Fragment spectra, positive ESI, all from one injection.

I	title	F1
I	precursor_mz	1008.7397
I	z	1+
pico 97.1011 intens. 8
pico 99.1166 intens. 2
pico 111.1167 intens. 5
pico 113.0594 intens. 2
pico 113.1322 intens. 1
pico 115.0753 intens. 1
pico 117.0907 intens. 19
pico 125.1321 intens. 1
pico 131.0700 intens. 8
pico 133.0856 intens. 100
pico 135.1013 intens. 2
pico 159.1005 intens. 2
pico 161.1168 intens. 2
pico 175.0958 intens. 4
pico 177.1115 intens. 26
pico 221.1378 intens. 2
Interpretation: Tentatively CCCCCCCCCCCCCCCCOCCOCCOCCOCCOCCOCCOCCOCCOCCOCCOCCOCCOCCOCCOCCOCCOCCO or a related isomer (C50H102O18, [M+NH4]+). RT 25.6 min.
Ranked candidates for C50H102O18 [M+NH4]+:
- CCCCCCCCCCCCCCCCOCCOCCOCCOCCOCCOCCOCCOCCOCCOCCOCCOCCOCCOCCOCCOCCOCCO, p=0.52
- not listed, p=0.48

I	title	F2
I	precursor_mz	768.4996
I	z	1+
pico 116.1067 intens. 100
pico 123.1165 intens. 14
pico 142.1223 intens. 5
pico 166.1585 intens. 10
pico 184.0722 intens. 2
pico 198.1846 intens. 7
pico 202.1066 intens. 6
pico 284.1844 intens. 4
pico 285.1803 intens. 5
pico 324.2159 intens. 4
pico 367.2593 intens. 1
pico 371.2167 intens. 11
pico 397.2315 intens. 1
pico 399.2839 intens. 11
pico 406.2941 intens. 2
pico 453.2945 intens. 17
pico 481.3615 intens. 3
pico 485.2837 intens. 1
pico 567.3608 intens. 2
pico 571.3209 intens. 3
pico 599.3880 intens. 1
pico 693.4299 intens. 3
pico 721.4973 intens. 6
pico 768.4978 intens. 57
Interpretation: Low-mass fragments fit 166.1585 C11H20N+, 123.1165 C9H15+. No formula scored well. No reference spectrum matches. RT 23.1 min.

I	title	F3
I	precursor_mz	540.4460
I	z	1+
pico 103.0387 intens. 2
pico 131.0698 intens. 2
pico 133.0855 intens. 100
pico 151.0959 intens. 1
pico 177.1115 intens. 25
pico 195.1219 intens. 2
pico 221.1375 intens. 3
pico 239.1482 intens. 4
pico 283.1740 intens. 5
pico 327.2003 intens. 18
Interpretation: Tentatively CCCCCCCCCCCCCCOCCOCCOCCOCCOCCOCCOCCO or a related isomer (C28H58O8, [M+NH4]+). Likely class: Organooxygen compounds. RT 23.5 min.
Ranked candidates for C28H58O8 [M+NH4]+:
- CCCCCCCCCCCCCCOCCOCCOCCOCCOCCOCCOCCO, p=0.51
- CCCCCCCCCCCCC(C)OCCOCCOCCOCCOCCOCCOCCO (in silico), p=0.03
- not listed, p=0.46

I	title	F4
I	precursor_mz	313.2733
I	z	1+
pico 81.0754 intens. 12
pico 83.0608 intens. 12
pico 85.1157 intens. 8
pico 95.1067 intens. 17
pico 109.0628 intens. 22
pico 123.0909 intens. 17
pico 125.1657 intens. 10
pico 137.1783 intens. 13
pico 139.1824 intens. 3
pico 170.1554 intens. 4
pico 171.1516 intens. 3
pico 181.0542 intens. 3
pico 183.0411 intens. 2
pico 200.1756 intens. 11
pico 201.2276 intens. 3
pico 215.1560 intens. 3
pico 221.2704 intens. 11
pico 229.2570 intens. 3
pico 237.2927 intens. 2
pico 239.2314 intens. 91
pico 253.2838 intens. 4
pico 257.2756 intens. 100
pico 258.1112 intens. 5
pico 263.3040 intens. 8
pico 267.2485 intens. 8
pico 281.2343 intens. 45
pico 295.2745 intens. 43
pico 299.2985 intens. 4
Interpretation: Composition C19H37O3+; not identified further. This scan alone may not settle the call. Some main peaks are unassigned, so the spectrum may be mixed. RT 25.8 min.

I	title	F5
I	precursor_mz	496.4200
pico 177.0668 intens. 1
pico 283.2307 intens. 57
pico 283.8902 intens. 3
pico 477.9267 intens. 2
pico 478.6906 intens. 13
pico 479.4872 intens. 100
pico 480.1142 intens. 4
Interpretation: Composition C26H58NO7+; not identified further. This scan alone may not settle the call. Some main peaks are unassigned, so the spectrum may be mixed. RT 23.9 min.

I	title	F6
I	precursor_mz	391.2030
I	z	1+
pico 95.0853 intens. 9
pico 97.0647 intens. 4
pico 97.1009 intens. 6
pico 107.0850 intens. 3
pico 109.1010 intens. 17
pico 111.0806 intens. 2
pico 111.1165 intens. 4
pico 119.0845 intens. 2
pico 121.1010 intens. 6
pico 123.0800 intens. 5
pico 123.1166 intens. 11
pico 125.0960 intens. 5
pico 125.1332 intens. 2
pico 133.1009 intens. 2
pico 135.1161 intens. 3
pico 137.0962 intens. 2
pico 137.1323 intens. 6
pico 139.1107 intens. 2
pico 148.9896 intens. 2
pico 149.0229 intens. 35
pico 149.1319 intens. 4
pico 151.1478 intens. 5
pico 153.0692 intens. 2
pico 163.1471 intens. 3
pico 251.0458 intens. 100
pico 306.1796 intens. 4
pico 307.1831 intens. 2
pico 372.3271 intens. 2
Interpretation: Tentatively Isodecyl diphenyl phosphate, CC(C)CCCCCCCOP(=O)(Oc1ccccc1)Oc1ccccc1 or a related isomer (C22H31O4P, [M+H]+). Likely class: Organic phosphoric acids and derivatives. RT 24.6 min.
Ranked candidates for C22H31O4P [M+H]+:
- Isodecyl diphenyl phosphate, CC(C)CCCCCCCOP(=O)(Oc1ccccc1)Oc1ccccc1, p=0.23
- CCCCCCCCC(C)OP(=O)(Oc1ccccc1)Oc1ccccc1 (in silico), p=0.03
- not listed, p=0.74

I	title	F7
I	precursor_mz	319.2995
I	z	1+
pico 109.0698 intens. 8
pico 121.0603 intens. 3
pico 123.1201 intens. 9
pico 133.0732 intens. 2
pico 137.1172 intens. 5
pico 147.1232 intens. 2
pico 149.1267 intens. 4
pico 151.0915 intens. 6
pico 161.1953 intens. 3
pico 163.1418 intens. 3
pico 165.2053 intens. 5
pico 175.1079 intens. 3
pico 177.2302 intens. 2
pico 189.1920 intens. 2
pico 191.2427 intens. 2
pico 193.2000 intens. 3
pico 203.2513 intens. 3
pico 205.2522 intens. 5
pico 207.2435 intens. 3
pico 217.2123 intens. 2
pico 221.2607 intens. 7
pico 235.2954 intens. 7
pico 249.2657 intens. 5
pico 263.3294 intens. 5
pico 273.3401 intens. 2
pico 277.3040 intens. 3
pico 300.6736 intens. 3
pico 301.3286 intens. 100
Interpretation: Composition C22H39O+; not identified further. This scan alone may not settle the call. Some main peaks are unassigned, so the spectrum may be mixed. RT 22.2 min.

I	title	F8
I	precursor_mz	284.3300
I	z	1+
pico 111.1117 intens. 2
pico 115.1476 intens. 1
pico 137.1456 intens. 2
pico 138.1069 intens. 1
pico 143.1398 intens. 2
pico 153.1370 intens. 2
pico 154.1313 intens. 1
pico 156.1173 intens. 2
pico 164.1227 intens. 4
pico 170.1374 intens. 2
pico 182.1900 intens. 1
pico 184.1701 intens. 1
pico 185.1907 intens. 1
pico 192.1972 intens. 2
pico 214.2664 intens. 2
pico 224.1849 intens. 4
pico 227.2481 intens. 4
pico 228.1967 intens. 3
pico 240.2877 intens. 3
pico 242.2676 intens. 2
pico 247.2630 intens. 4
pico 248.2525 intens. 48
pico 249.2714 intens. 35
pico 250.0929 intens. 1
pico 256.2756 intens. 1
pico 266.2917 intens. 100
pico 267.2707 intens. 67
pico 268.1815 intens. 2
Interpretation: Tentative composition C19H42N+. Some main peaks are unassigned, so the spectrum may be mixed. RT 26.1 min.

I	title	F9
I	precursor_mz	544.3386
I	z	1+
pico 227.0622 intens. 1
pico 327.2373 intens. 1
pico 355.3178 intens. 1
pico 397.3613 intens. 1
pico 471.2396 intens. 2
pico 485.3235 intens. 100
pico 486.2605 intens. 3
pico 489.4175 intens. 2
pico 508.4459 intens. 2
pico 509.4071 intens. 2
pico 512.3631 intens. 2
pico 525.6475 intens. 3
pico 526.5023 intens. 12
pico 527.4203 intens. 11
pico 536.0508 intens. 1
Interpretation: Likely formula C26H52NO7P ([M+Na]+, ion C26H52NNaO7P+). Likely class: Glycerophospholipids. This scan alone may not settle the call. RT 21.9 min.

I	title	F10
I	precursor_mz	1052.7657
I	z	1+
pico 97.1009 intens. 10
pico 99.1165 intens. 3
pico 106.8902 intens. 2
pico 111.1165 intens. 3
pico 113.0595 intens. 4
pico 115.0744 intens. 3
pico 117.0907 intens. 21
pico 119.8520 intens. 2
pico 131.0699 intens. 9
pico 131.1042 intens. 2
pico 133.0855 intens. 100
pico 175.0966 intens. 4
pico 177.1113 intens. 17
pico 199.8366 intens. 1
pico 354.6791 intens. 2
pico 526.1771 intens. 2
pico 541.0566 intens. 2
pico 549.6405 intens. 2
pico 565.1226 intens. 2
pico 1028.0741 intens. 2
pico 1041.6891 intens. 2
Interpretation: Likely formula C52H106O19 ([M+NH4]+, ion C52H110NO19+). RT 25.4 min.
Ranked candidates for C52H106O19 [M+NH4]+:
- CCCCCCCCCCCCCCCCOCCOCCOCCOCCOCCOCCOCCOCCOCCOCCOCCOCCOCCOCCOCCOCCOCCOCCO, p=0.45
- not listed, p=0.55

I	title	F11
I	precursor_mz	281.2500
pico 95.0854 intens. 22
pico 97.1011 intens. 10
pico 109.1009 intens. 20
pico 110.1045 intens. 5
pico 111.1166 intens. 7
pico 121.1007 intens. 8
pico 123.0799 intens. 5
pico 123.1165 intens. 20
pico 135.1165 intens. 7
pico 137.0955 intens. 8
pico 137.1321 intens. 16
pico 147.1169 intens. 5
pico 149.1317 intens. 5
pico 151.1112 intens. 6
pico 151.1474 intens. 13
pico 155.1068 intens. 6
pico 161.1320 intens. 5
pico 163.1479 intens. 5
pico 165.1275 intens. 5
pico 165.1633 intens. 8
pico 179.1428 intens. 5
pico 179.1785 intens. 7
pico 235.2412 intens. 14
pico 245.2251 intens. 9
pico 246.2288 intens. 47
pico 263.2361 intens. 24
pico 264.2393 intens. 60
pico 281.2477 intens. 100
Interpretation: Tentative composition C18H33O2+. RT 23.0 min.

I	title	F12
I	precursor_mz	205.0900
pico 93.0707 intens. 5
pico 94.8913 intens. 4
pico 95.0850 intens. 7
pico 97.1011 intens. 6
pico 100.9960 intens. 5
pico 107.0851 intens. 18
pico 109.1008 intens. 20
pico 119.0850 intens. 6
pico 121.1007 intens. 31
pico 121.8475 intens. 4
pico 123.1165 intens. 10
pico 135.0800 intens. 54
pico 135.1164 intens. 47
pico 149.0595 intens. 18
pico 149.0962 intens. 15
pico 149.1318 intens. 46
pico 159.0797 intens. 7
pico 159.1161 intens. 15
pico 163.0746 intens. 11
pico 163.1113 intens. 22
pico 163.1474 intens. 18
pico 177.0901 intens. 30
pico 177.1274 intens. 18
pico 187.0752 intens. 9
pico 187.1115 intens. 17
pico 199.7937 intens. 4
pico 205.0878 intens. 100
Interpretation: Low-mass fragments fit 123.1165 C9H15+, 109.1008 C8H13+, 97.1011 C7H13+. No formula scored well. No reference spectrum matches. RT 25.3 min.

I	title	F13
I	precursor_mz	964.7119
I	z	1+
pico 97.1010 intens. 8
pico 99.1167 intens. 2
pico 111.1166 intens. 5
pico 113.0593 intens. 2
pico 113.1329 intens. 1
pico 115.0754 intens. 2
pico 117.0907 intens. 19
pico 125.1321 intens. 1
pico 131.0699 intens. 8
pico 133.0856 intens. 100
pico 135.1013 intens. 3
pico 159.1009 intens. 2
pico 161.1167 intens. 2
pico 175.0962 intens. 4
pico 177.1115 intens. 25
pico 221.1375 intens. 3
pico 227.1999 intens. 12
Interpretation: Likely formula C48H98O17 ([M+NH4]+, ion C48H102NO17+). Likely class: Organooxygen compounds. RT 25.8 min.
Ranked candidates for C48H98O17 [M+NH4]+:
- CCCCCCCCCCCCCCCCOCCOCCOCCOCCOCCOCCOCCOCCOCCOCCOCCOCCOCCOCCOCCOCCO, p=0.47
- not listed, p=0.53

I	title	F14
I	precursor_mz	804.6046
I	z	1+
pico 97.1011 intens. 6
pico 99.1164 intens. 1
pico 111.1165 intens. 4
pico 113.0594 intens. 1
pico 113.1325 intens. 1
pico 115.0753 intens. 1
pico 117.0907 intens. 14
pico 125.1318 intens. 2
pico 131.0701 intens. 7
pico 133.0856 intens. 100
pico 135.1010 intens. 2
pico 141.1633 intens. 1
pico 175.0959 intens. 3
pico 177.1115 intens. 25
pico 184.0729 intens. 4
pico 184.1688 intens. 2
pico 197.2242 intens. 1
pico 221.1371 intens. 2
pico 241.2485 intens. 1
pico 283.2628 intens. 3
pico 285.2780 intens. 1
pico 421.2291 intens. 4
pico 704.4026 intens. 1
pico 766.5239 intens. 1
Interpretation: Tentatively CCCCCCCCCCCCCCOCCOCCOCCOCCOCCOCCOCCOCCOCCOCCOCCOCCOCCO or a related isomer (C40H82O14, [M+NH4]+). Likely class: Organooxygen compounds. RT 22.4 min.
Ranked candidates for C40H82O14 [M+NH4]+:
- CCCCCCCCCCCCCCOCCOCCOCCOCCOCCOCCOCCOCCOCCOCCOCCOCCOCCO, p=0.32
- not listed, p=0.68

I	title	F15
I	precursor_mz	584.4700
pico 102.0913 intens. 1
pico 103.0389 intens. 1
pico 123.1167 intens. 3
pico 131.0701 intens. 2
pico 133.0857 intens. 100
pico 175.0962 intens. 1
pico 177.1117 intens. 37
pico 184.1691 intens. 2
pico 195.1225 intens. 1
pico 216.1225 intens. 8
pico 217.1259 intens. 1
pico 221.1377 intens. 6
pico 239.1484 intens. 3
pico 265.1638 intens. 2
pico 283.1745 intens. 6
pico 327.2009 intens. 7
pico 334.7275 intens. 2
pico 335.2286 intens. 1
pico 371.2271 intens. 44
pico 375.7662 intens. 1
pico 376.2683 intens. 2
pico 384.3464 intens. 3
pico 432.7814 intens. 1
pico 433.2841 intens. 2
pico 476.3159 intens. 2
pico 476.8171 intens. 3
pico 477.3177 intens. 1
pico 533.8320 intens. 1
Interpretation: Tentative composition C30H66NO9+. Likely class: Organooxygen compounds. RT 23.1 min.
Ranked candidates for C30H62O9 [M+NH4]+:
- CCCCCCCCCCCCCCOCCOCCOCCOCCOCCOCCOCCOCCO, p=0.28
- not listed, p=0.72

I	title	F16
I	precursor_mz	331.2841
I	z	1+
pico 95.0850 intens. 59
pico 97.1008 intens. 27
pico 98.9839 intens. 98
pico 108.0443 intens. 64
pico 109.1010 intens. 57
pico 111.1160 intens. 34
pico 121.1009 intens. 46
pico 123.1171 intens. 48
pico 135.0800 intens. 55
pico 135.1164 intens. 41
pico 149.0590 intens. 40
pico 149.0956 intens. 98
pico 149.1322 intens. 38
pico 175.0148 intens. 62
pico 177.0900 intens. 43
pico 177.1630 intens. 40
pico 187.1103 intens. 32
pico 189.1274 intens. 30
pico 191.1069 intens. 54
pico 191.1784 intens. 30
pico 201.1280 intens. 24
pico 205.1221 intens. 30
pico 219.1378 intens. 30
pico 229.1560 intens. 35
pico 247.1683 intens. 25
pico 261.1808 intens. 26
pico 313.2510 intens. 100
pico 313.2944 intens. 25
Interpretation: Tentative composition C19H39O4+. RT 26.0 min.

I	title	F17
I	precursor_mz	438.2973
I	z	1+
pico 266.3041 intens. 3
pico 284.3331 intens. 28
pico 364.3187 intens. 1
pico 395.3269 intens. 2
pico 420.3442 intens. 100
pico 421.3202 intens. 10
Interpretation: Tentative composition C21H45NO6P+. Some main peaks are unassigned, so the spectrum may be mixed. RT 23.4 min.

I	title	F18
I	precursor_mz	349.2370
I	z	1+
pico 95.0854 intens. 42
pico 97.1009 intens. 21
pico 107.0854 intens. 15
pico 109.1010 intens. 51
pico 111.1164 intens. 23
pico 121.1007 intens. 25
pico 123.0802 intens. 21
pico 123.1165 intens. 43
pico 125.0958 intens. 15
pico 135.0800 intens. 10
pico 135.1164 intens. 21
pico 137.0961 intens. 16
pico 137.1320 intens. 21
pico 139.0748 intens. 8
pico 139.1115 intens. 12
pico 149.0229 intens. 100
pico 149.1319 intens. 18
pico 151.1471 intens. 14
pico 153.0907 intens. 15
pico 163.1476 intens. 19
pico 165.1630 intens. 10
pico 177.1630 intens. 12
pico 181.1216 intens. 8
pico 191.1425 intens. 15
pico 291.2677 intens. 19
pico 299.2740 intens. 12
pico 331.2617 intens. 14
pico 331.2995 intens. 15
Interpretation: Likely formula C21H32O4 ([M+H]+, ion C21H33O4+). RT 25.9 min.

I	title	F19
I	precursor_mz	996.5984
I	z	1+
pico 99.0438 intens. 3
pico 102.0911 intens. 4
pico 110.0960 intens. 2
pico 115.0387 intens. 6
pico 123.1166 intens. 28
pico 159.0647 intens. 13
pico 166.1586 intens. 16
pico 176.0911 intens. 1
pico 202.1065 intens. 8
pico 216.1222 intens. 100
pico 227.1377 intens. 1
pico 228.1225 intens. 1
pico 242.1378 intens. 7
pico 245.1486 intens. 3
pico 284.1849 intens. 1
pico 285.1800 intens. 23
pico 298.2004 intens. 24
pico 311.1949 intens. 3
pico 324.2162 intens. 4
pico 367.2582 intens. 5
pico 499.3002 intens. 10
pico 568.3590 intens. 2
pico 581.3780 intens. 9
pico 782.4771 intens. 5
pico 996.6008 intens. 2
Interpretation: Low-mass fragments fit 166.1586 C11H20N+, 123.1166 C9H15+, 115.0387 C5H7O3+. No formula scored well. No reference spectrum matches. RT 22.1 min.

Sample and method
Species: Homo sapiens
Mass spectrometer: LTQ Orbitrap Velos
Study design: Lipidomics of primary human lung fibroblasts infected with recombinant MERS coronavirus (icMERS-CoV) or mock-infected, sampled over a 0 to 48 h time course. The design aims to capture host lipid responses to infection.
Run details: time: 48 h; method: lipidomics LC-MS/MS, HSST3 column, positive mode; material: primary lung fibroblasts; treatment: icMERS-CoV infection
Dataset: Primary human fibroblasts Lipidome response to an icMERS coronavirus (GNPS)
